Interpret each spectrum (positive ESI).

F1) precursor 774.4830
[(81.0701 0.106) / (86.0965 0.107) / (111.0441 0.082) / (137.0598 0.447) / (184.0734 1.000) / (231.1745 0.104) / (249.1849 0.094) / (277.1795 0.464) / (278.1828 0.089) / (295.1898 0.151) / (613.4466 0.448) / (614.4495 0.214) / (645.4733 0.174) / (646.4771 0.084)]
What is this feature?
By mass alone: 86.0965 C5H12N+, 81.0701 C6H9+. Elutes at 335 s.

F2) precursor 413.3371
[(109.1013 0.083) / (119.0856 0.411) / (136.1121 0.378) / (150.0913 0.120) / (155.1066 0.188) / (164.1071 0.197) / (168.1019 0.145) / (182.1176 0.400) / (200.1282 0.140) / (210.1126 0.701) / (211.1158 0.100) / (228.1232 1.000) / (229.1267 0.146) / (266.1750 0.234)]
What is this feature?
Ion formula probably C23H45N2O4+. This scan alone may not settle the call. (p = 0.76). Elutes at 342 s.
Annotated peaks: 228.1232: C11H18NO4+ (loss of C12H27N); 210.1126: C11H16NO3+; 200.1282: C10H18NO3+; 182.1176: C10H16NO2+; 168.1019: C9H14NO2+; 164.1071: C10H14NO+; 155.1066: C9H15O2+; 150.0913: C9H12NO+; 136.1121: C9H14N+; 119.0856: C9H11+; 109.1013: C8H13+

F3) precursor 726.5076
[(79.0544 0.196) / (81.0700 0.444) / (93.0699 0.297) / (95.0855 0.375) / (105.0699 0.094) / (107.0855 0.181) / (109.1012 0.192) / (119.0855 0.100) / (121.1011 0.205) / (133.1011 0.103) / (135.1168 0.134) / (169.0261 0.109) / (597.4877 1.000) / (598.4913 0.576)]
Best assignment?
[M+NH4]+ of C40H69O8P; a weak lead is CCC=CCC=CCC=CCCCCCCCC(=O)OC(COC(=O)CCCCCCCC=CCC=CCCCCC)COP(=O)(O)OC or something close to it. Class: Glycerophospholipids. (p = 0.65). Elutes at 345 s.
Annotated peaks: 169.0261: C4H10O5P+; 135.1168: C10H15+; 133.1011: C10H13+; 121.1011: C9H13+; 119.0855: C9H11+; 109.1012: C8H13+; 107.0855: C8H11+; 105.0699: C8H9+; 95.0855: C7H11+; 93.0699: C7H9+; 81.0700: C6H9+; 79.0544: C6H7+
Structure candidates for C40H69O8P [M+NH4]+, most likely first: CCC=CCC=CCC=CCCCCCCCC(=O)OC(COC(=O)CCCCCCCC=CCC=CCCCCC)COP(=O)(O)OC, p=0.65; CCC=CCC=CCC=CCCCCCCCCCC(=O)OC(COC(=O)CCCCCCCC=CCC=CCCC)COP(=O)(O)OC, p=0.04; not listed, p=0.31

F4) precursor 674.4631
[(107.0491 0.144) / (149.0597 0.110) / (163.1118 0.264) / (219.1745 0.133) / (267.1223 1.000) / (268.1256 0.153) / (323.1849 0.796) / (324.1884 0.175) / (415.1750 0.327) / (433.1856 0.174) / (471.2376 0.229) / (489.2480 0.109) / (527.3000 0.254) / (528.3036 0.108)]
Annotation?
Likely CC(C)(C)c1cc(CCC(=O)OCC(CO)(CO)COC(=O)CCc2cc(C(C)(C)C)c(O)c(C(C)(C)C)c2)cc(C(C)(C)C)c1O (C39H60O8, [M+NH4]+). Class: Benzene and substituted derivatives. (p = 0.76). Elutes at 337 s.
Annotated peaks: 489.2480: C27H37O8+ (loss of C12H27N); 433.1856: C23H29O8+; 323.1849: C18H27O5+; 267.1223: C14H19O5+; 219.1745: C15H23O+ (*Cc1cc(C(C)(C)C)c(O)c(C(C)(C)C)c1); 163.1118: C11H15O+; 149.0597: C9H9O2+; 107.0491: C7H7O+ hydroxybenzyl
Structure candidates for C39H60O8 [M+NH4]+, most likely first: CC(C)(C)c1cc(CCC(=O)OCC(CO)(CO)COC(=O)CCc2cc(C(C)(C)C)c(O)c(C(C)(C)C)c2)cc(C(C)(C)C)c1O, p=0.76; not listed, p=0.24

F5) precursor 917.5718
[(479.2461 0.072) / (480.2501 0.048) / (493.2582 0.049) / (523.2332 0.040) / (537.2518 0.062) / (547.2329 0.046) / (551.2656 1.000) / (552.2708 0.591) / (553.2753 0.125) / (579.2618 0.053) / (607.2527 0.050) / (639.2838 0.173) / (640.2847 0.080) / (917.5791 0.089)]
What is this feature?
Ion formula probably C56H77N4O7+. (p = 0.68). Elutes at 338 s.
Annotated peaks: 917.5791: precursor; 639.2838: C36H39N4O7+; 607.2527: C35H35N4O6+; 579.2618: C34H35N4O5+; 551.2656: C33H35N4O4+; 547.2329: C33H31N4O4+; 537.2518: C32H33N4O4+; 523.2332: C31H31N4O4+
Structure candidates for C56H76N4O7 [M+H]+, most likely first: C=Cc1c(C)c2cc3nc(c4c5nc(cc6[nH]c(cc1[nH]2)c(C)c6CC)C(C)=C5C(=O)OC4(OC)C(=O)OC)C(CCC(=O)OCC=C(C)CCCC(C)CCCC(C)CCCC(C)C)C3C, p=0.17; C=Cc1c2[nH]c(c1C)C=C1N=C(C(=C(O)C(=O)OC)C3=NC(=CC4=NC(=C2)C(C)=C4CC)C(C)=C3C(=O)OC)C(CCC(=O)OCC=C(C)CCCC(C)CCCC(C)CCCC(C)C)C1C, p=0.06; not listed, p=0.77

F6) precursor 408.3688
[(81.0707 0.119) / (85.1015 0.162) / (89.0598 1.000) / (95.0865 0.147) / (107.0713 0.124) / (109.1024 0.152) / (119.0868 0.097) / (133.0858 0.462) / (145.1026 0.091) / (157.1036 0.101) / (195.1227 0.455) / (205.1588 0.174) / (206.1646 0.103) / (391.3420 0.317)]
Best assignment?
[M+NH4]+ of C22H46O5; a weak lead is 2-[2-[2-(2-tetradecoxyethoxy)ethoxy]ethoxy]ethanol, CCCCCCCCCCCCCCOCCOCCOCCOCCO or something close to it. Class: Organooxygen compounds. (p = 0.65). Elutes at 345 s.
Annotated peaks: 391.3420: C22H47O5+ (loss of NH3); 205.1588: C14H21O+; 195.1227: C8H19O5+; 119.0868: C9H11+; 109.1024: C8H13+; 107.0713: C4H11O3+; 95.0865: C7H11+; 85.1015: C6H13+; 81.0707: C6H9+
Structure candidates for C22H46O5 [M+NH4]+, most likely first: 2-[2-[2-(2-tetradecoxyethoxy)ethoxy]ethoxy]ethanol, CCCCCCCCCCCCCCOCCOCCOCCOCCO, p=0.65; not listed, p=0.35

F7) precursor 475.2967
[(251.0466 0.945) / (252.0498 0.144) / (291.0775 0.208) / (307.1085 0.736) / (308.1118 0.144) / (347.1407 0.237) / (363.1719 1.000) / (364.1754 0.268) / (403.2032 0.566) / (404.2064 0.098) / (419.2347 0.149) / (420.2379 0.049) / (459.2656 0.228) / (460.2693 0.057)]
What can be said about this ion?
Tentatively bis(2,4-ditert-butylphenyl) hydrogen phosphate, CC(C)(C)c1ccc(OP(=O)(O)Oc2ccc(C(C)(C)C)cc2C(C)(C)C)c(C(C)(C)C)c1 (C28H43O4P, [M+H]+). Class: Organic phosphoric acids and derivatives. (p = 0.68). Elutes at 345 s.
Annotated peaks: 459.2656: C27H40O4P+ (loss of CH4); 419.2347: C24H36O4P+ (loss of C4H8); 403.2032: C23H32O4P+ (loss of C5H12); 363.1719: C20H28O4P+ (loss of C8H16); 347.1407: C19H24O4P+ (loss of C9H20); 307.1085: C16H20O4P+ (loss of C12H24); 291.0775: C15H16O4P+ (loss of C13H28); 251.0466: C12H12O4P+
Structure candidates for C28H43O4P [M+H]+, most likely first: bis(2,4-ditert-butylphenyl) hydrogen phosphate, CC(C)(C)c1ccc(OP(=O)(O)Oc2ccc(C(C)(C)C)cc2C(C)(C)C)c(C(C)(C)C)c1, p=0.68; not listed, p=0.32

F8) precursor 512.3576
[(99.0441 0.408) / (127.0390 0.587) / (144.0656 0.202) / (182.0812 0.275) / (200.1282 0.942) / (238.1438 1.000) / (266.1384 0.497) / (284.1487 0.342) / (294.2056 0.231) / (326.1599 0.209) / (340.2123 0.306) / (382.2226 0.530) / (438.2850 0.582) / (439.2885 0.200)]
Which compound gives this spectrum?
Ion formula probably C28H50NO7+. (p = 0.64). Elutes at 338 s.
Annotated peaks: 438.2850: C24H40NO6+ (loss of C4H10O); 382.2226: C20H32NO6+ (loss of C8H18O); 340.2123: C18H30NO5+ (loss of C10H20O2); 326.1599: C16H24NO6+ (loss of C12H26O); 294.2056: C17H28NO3+; 284.1487: C14H22NO5+; 266.1384: C14H20NO4+; 238.1438: C13H20NO3+; 200.1282: C10H18NO3+; 182.0812: C9H12NO3+; 144.0656: C6H10NO3+; 127.0390: C6H7O3+; 99.0441: C5H7O2+

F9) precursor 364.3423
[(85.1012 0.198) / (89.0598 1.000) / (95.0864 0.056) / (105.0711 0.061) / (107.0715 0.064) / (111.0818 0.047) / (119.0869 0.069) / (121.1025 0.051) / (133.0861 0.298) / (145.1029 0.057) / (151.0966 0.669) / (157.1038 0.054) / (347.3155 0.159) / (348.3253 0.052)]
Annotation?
[M+NH4]+ of C20H42O4; a weak lead is 2-[2-(2-tetradecoxyethoxy)ethoxy]ethanol, CCCCCCCCCCCCCCOCCOCCOCCO or something close to it. Class: Organooxygen compounds. (p = 0.59). Elutes at 344 s.
Annotated peaks: 347.3155: C20H43O4+ (loss of NH3); 151.0966: C6H15O4+; 107.0715: C4H11O3+; 105.0711: C8H9+; 95.0864: C7H11+; 85.1012: C6H13+
Structure candidates for C20H42O4 [M+NH4]+, most likely first: 2-[2-(2-tetradecoxyethoxy)ethoxy]ethanol, CCCCCCCCCCCCCCOCCOCCOCCO, p=0.59; not listed, p=0.41

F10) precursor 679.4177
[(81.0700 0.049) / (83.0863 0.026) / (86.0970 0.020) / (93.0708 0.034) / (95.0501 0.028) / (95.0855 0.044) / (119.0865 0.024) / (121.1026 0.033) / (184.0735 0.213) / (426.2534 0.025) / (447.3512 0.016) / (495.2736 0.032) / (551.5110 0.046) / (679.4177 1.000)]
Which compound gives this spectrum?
By mass alone: 119.0865 C9H11+, 95.0855 C7H11+, 95.0501 C6H7O+, 93.0708 C7H9+, 86.0970 C5H12N+, 83.0863 C6H11+, 81.0700 C6H9+. Elutes at 337 s.

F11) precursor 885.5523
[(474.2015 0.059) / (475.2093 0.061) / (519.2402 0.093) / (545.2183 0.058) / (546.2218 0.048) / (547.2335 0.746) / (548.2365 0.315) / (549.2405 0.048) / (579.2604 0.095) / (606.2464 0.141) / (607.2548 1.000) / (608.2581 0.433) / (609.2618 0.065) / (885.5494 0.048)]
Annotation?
C55H73N4O6+; most likely C55H72N4O6 as [M+H]+. No structure assigned. Class: Tetrapyrroles and derivatives. (p = 0.88). Elutes at 346 s.
Annotated peaks: 885.5494: precursor; 607.2548: C35H35N4O6+; 606.2464: C35H34N4O6+•; 579.2604: C34H35N4O5+; 547.2335: C33H31N4O4+; 545.2183: C33H29N4O4+; 519.2402: C32H31N4O3+; 474.2015: C27H28N3O5+
Structure candidates for C55H72N4O6 [M+H]+, most likely first: C=CC1=C(C)C2=NC1=CC1=NC(=C(CC)C1=CO)C=c1[nH]c3c(c1C)C(=O)C(C(=O)OC)C=3C1=NC(=C2)C(C)C1CCC(=O)OCC=C(C)CCCC(C)CCCC(C)CCCC(C)C, p=0.30; C=CC1=C(C)C2=NC1=CC1=NC(=CC3=NC4=C(C5=NC(=C2)C(C)C5CCC(=O)OCC=C(C)CCCC(C)CCCC(C)CCCC(C)C)C(O)(C(=O)OC)C(=O)C4=C3C)C(CC)=C1C, p=0.07; C=CC1=C2C=C3N=C(C=c4[nH]c5c(c4C)C(=O)C(C(=O)OC)C=5C4=NC(=CC(=N2)C1=CO)C(C)C4CCC(=O)OCC=C(C)CCCC(C)CCCC(C)CCCC(C)C)C(CC)=C3C, p=0.04; not listed, p=0.59

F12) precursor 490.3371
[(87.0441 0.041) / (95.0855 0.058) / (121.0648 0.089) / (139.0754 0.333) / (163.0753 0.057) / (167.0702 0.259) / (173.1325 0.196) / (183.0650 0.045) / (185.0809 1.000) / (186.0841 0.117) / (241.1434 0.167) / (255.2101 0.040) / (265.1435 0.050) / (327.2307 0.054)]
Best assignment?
C25H48NO8+; most likely C25H44O8 as [M+NH4]+. No structure assigned. (p = 0.90). Elutes at 336 s.
Annotated peaks: 327.2307: C22H31O2+ (loss of C3H17NO6); 265.1435: C15H21O4+; 255.2101: C19H27+; 241.1434: C13H21O4+; 185.0809: C9H13O4+; 183.0650: C9H11O4+; 173.1325: C13H17+; 167.0702: C9H11O3+; 163.0753: C10H11O2+; 139.0754: C8H11O2+; 121.0648: C8H9O+; 95.0855: C7H11+; 87.0441: C4H7O2+

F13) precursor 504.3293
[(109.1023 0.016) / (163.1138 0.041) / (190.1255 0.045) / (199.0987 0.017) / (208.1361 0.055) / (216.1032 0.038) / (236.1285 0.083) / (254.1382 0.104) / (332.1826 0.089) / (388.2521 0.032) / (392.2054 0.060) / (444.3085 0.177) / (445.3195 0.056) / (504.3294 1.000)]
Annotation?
Ion formula probably C27H47NNaO6+. (p = 0.61). Elutes at 341 s.
Annotated peaks: 504.3294: precursor; 444.3085: C25H43NNaO4+ (loss of C2H4O2); 392.2054: C19H31NNaO6+ (loss of C8H16); 332.1826: C17H27NNaO4+ (loss of C10H20O2); 236.1285: C13H18NO3+; 216.1032: C13H14NO2+; 109.1023: C8H13+

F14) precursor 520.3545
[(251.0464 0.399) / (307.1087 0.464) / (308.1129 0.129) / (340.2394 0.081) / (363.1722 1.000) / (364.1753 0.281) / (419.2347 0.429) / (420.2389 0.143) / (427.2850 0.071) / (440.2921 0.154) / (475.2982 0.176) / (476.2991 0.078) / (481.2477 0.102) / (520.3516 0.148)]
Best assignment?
Tentatively bis(2,4-ditert-butylphenyl) ethyl phosphate, CCOP(=O)(Oc1ccc(C(C)(C)C)cc1C(C)(C)C)Oc1ccc(C(C)(C)C)cc1C(C)(C)C (C30H47O4P, [M+NH4]+). (p = 0.64). Elutes at 347 s.
Annotated peaks: 520.3516: precursor; 475.2982: C28H44O4P+ (loss of C2H7N); 440.2921: C24H43NO4P+ (loss of C6H8); 419.2347: C24H36O4P+ (loss of C6H15N); 363.1722: C20H28O4P+ (loss of C10H23N); 307.1087: C16H20O4P+; 251.0464: C12H12O4P+
Structure candidates for C30H47O4P [M+NH4]+, most likely first: bis(2,4-ditert-butylphenyl) ethyl phosphate, CCOP(=O)(Oc1ccc(C(C)(C)C)cc1C(C)(C)C)Oc1ccc(C(C)(C)C)cc1C(C)(C)C, p=0.64; not listed, p=0.36

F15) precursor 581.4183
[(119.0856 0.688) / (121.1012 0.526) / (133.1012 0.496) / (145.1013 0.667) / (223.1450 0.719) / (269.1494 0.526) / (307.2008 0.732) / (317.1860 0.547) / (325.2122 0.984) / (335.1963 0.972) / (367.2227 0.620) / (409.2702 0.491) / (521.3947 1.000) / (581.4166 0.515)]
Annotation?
Mass differences fit C2H4O2 to 521.3947. By mass alone: 145.1013 C11H13+, 133.1012 C10H13+, 121.1012 C9H13+, 119.0856 C9H11+. Tentative formulas, best first: C32H57N2O7+ (score 0.18, explains 96%). Elutes at 342 s.

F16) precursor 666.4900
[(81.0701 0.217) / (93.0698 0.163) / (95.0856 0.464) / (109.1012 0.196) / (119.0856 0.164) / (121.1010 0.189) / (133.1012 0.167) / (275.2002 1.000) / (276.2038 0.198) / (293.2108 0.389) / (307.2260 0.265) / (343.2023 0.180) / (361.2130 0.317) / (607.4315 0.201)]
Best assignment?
By mass alone: 133.1012 C10H13+, 121.1010 C9H13+, 119.0856 C9H11+, 109.1012 C8H13+, 95.0856 C7H11+, 93.0698 C7H9+, 81.0701 C6H9+. Elutes at 343 s.

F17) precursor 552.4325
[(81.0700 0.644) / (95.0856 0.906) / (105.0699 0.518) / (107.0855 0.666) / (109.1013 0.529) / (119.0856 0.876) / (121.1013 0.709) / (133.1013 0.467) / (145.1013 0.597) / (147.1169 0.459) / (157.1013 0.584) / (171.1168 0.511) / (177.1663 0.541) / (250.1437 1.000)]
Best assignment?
By mass alone: 171.1168 C13H15+, 157.1013 C12H13+, 147.1169 C11H15+, 145.1013 C11H13+, 133.1013 C10H13+, 121.1013 C9H13+, 119.0856 C9H11+, 109.1013 C8H13+, 107.0855 C8H11+, 105.0699 C8H9+, 95.0856 C7H11+, 81.0700 C6H9+. Elutes at 347 s.

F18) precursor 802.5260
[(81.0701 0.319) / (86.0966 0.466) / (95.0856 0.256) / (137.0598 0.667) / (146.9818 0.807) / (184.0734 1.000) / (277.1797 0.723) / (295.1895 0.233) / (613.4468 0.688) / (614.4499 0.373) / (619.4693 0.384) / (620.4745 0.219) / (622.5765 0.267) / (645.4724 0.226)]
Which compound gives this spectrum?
By mass alone: 95.0856 C7H11+, 86.0966 C5H12N+, 81.0701 C6H9+. Elutes at 338 s.

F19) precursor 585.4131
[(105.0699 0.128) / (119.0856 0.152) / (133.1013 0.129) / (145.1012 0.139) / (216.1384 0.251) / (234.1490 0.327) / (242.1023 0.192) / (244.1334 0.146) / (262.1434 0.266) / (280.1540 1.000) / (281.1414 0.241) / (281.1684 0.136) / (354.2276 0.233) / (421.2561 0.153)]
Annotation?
By mass alone: 145.1012 C11H13+, 133.1013 C10H13+, 119.0856 C9H11+, 105.0699 C8H9+. Tentative formulas, best first: C31H57N2O8+ (score 0.11, explains 92%). Elutes at 341 s.

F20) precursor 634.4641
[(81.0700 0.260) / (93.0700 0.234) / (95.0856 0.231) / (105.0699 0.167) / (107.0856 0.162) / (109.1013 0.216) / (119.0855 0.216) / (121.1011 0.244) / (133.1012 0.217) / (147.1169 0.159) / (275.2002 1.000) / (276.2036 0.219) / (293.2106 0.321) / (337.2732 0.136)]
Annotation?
Ion formula probably C37H64NO7+. (p = 0.60). Elutes at 344 s.
Annotated peaks: 337.2732: C21H37O3+; 293.2106: C18H29O3+; 275.2002: C18H27O2+; 147.1169: C11H15+; 133.1012: C10H13+; 121.1011: C9H13+; 119.0855: C9H11+; 109.1013: C8H13+; 107.0856: C8H11+; 105.0699: C8H9+; 95.0856: C7H11+; 93.0700: C7H9+; 81.0700: C6H9+

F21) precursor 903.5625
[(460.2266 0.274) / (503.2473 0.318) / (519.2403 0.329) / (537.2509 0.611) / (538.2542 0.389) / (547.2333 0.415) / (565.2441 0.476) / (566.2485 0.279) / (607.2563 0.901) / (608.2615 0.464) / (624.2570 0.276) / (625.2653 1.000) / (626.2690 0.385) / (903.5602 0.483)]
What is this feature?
Ion formula probably C55H75N4O7+. Class: Tetrapyrroles and derivatives. (p = 0.66). Elutes at 344 s.
Annotated peaks: 903.5602: precursor; 625.2653: C35H37N4O7+; 624.2570: C35H36N4O7+•; 608.2615: C37H38NO7+; 607.2563: C35H35N4O6+; 566.2485: C33H34N4O5+•; 565.2441: C33H33N4O5+; 547.2333: C33H31N4O4+; 538.2542: C29H36N3O7+; 537.2509: C32H33N4O4+
Structure candidates for C55H74N4O7 [M+H]+, most likely first: C=Cc1c(C)c2cc3nc(c4c5nc(cc6[nH]c(cc1[nH]2)c(C)c6CC)C(C)=C5C(=O)OC4(O)C(=O)OC)C(CCC(=O)OCC=C(C)CCCC(C)CCCC(C)CCCC(C)C)C3C, p=0.14; C=Cc1c(C)c2cc3nc(c4c5nc(cc6[nH]c(cc1[nH]2)c(C)c6CC)C(C)=C5C1(O)OOC41C(=O)OC)C(CCC(=O)OCC=C(C)CCCC(C)CCCC(C)CCCC(C)C)C3C, p=0.05; not listed, p=0.81

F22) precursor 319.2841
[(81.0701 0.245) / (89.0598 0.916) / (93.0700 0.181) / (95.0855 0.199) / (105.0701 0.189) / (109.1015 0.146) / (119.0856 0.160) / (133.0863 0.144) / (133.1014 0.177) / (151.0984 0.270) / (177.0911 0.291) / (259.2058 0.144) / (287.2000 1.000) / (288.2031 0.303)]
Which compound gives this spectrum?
The ion is C18H39O4+. This scan alone may not settle the call. Elutes at 331 s.

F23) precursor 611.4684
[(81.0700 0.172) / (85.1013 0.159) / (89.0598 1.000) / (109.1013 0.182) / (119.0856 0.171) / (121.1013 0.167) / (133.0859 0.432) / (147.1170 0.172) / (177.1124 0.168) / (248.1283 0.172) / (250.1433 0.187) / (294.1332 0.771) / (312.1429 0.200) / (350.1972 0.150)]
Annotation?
The ion is C39H63O5+. This scan alone may not settle the call. (p = 0.97). Elutes at 347 s.
Annotated peaks: 147.1170: C11H15+; 121.1013: C9H13+; 119.0856: C9H11+; 109.1013: C8H13+; 85.1013: C6H13+; 81.0700: C6H9+

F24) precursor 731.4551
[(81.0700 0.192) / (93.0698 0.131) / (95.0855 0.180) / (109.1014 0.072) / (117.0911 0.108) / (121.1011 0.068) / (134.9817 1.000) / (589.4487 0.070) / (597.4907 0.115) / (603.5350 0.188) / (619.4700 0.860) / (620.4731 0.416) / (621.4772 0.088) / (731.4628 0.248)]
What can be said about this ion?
By mass alone: 121.1011 C9H13+, 109.1014 C8H13+, 95.0855 C7H11+, 93.0698 C7H9+, 81.0700 C6H9+. Elutes at 343 s.

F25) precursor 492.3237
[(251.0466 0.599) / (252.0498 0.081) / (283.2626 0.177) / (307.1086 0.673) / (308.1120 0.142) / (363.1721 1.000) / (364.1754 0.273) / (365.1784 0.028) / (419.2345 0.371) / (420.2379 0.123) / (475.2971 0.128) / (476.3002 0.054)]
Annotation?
Tentatively bis(2,4-ditert-butylphenyl) hydrogen phosphate, CC(C)(C)c1ccc(OP(=O)(O)Oc2ccc(C(C)(C)C)cc2C(C)(C)C)c(C(C)(C)C)c1 (C28H43O4P, [M+NH4]+). Class: Organic phosphoric acids and derivatives. (p = 0.63). Elutes at 347 s.
Annotated peaks: 475.2971: C28H44O4P+ (loss of NH3); 419.2345: C24H36O4P+ (loss of C4H11N); 363.1721: C20H28O4P+ (loss of C8H19N); 307.1086: C16H20O4P+ (loss of C12H27N); 251.0466: C12H12O4P+
Structure candidates for C28H43O4P [M+NH4]+, most likely first: bis(2,4-ditert-butylphenyl) hydrogen phosphate, CC(C)(C)c1ccc(OP(=O)(O)Oc2ccc(C(C)(C)C)cc2C(C)(C)C)c(C(C)(C)C)c1, p=0.63; bis(2,6-ditert-butylphenyl) hydrogen phosphate, CC(C)(C)c1cccc(C(C)(C)C)c1OP(=O)(O)Oc1c(C(C)(C)C)cccc1C(C)(C)C, p=0.04; bis(3,5-ditert-butylphenyl) hydrogen phosphate, CC(C)(C)c1cc(OP(=O)(O)Oc2cc(C(C)(C)C)cc(C(C)(C)C)c2)cc(C(C)(C)C)c1, p=0.03; not listed, p=0.30

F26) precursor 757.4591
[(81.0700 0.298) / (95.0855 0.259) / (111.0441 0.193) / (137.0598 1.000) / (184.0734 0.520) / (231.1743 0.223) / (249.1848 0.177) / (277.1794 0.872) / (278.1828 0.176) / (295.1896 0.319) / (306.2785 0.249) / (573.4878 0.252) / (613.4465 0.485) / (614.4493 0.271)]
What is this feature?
By mass alone: 95.0855 C7H11+, 81.0700 C6H9+. Elutes at 332 s.

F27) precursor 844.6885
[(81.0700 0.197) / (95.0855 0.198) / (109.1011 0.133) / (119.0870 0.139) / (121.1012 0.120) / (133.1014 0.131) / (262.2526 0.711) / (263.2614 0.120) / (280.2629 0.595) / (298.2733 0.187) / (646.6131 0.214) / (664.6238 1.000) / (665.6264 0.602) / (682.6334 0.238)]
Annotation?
A weak lead: HexCer 42:1;O4, C48H93NO10, [M+H]+. (p = 0.61). Elutes at 342 s.
Annotated peaks: 682.6334: C42H84NO5+ (loss of C6H10O5); 665.6264: C46H81O2+ (loss of C2H13NO8); 664.6238: C42H82NO4+ (loss of C6H12O6); 646.6131: C42H80NO3+ (loss of C6H14O7); 298.2733: C18H36NO2+; 280.2629: C18H34NO+; 262.2526: C18H32N+; 133.1014: C10H13+; 121.1012: C9H13+; 109.1011: C8H13+; 95.0855: C7H11+; 81.0700: C6H9+

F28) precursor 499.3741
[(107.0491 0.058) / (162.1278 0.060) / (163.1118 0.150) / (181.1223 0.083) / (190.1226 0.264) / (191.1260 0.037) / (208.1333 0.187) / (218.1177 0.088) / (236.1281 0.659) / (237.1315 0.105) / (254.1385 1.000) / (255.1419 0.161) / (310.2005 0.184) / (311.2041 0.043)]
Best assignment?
Ion formula probably C27H51N2O6+. (p = 0.61). Elutes at 340 s.
Annotated peaks: 310.2005: C17H28NO4+ (loss of C10H23NO2); 254.1385: C13H20NO4+; 236.1281: C13H18NO3+; 218.1177: C13H16NO2+; 208.1333: C12H18NO2+; 190.1226: C12H16NO+; 181.1223: C11H17O2+; 163.1118: C11H15O+; 162.1278: C11H16N+; 107.0491: C7H7O+

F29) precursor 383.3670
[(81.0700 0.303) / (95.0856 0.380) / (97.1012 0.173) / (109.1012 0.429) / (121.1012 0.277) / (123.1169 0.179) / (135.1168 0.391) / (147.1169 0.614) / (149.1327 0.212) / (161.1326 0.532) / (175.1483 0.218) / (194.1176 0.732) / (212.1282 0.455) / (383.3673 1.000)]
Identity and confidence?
The ion is C28H47+. Class: Steroids and steroid derivatives. (p = 1.00). Elutes at 332 s.
Annotated peaks: 383.3673: precursor; 175.1483: C13H19+; 161.1326: C12H17+; 149.1327: C11H17+; 147.1169: C11H15+; 135.1168: C10H15+; 123.1169: C9H15+; 121.1012: C9H13+; 109.1012: C8H13+; 97.1012: C7H13+; 95.0856: C7H11+; 81.0700: C6H9+

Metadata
Organism or sample type: Zea mays
Mass spectrometer: Q-Exactive
Preparation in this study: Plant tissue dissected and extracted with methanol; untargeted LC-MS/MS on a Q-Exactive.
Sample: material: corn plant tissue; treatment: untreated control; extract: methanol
Dataset: Corn-Bacillus Interaction V
Tags: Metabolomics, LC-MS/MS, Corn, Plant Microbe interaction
